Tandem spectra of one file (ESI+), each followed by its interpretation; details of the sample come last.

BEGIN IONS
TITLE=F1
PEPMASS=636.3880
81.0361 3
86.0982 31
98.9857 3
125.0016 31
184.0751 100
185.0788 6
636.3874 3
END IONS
Best ion formula, uncertain: C31H59NO10P+. RT 190 s.

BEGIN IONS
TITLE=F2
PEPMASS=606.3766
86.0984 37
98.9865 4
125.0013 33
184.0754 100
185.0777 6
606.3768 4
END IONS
Tentatively the lipid PC 22:2;O (C30H56NO9P, [M+H]+). RT 194 s.
Peak formulas, by exact mass: 606.3768 = precursor; 184.0754 = C12H10NO+

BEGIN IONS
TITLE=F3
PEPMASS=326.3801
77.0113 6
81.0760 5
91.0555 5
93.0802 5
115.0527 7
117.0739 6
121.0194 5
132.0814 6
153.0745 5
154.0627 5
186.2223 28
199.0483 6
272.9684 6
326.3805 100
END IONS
Best ion formula, uncertain: C22H48N+. This scan alone may not settle the call. RT 203 s.

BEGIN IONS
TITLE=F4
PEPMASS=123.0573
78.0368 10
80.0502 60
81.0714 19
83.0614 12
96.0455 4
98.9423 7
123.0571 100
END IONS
Mass differences fit CH3NO to 78.0368. Fragments with one fitting formula: 96.0455 C5H6NO+, 83.0614 C4H7N2+, 80.0502 C5H6N+. RT 197 s.

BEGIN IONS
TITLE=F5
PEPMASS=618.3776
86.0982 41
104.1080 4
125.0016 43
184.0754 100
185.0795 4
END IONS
Best ion formula, uncertain: C31H57NO9P+. RT 209 s.
Peak formulas, by exact mass: 184.0754 = C12H10NO+; 104.1080 = C5H14NO+

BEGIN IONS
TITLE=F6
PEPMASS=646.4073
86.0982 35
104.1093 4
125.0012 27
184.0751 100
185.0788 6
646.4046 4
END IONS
Best ion formula, uncertain: C33H61NO9P+. RT 200 s.

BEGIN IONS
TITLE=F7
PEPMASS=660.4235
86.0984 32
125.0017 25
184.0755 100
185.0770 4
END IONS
Tentatively the lipid PC 26:2;O2 (C34H64NO10P, [M+H-H2O]+). RT 207 s.
Peak formulas, by exact mass: 184.0755 = C12H10NO+

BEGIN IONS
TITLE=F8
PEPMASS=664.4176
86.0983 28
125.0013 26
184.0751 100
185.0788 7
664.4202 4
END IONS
Best ion formula, uncertain: C33H63NO10P+. RT 201 s.

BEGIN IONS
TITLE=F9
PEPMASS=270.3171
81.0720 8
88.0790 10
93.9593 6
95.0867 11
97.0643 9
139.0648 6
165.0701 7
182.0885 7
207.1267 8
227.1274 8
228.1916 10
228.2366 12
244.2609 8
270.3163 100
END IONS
Best ion formula, uncertain: C18H40N+. This scan alone may not settle the call. RT 198 s.

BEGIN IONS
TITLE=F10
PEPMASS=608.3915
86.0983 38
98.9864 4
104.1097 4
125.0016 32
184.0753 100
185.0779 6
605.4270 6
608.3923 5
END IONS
Tentatively the lipid PC 22:1;O (C30H58NO9P, [M+H]+). RT 199 s.
Peak formulas, by exact mass: 608.3923 = precursor; 184.0753 = C12H10NO+

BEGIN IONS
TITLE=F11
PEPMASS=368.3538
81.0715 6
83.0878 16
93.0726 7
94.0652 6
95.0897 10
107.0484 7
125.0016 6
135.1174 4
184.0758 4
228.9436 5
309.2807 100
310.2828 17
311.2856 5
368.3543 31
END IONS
Best ion formula, uncertain: C23H46NO2+. This scan alone may not settle the call. RT 197 s.
Peak formulas, by exact mass: 368.3543 = precursor; 309.2807 = C20H37O2+; 135.1174 = C10H15+; 107.0484 = C7H7O+; 94.0652 = C6H8N+

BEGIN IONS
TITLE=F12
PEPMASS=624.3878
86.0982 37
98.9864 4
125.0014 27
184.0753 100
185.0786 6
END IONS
Tentatively the lipid PC 22:1;O2 (C30H58NO10P, [M+H]+). RT 194 s.

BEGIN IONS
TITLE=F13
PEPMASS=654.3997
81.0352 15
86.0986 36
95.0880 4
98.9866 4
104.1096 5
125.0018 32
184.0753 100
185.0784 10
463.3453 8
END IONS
Best ion formula, uncertain: C31H61NO11P+. Another ion of the same compound would help confirm this. RT 204 s.
Peak formulas, by exact mass: 463.3453 = C28H47O5+

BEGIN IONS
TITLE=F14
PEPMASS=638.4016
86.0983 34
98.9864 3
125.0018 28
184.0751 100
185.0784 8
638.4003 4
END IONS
Tentatively the lipid PC 23:1;O2 (C31H60NO10P, [M+H]+). RT 199 s.

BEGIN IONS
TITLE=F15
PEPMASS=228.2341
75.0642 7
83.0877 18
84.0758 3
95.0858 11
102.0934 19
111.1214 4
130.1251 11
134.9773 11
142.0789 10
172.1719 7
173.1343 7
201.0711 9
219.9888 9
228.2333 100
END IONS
Composition C14H30NO+; not identified further. This scan alone may not settle the call. RT 198 s.

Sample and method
Organism: Mus musculus
Mass spectrometer: maXis
Health: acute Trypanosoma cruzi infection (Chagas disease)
Material: heart tissue
Data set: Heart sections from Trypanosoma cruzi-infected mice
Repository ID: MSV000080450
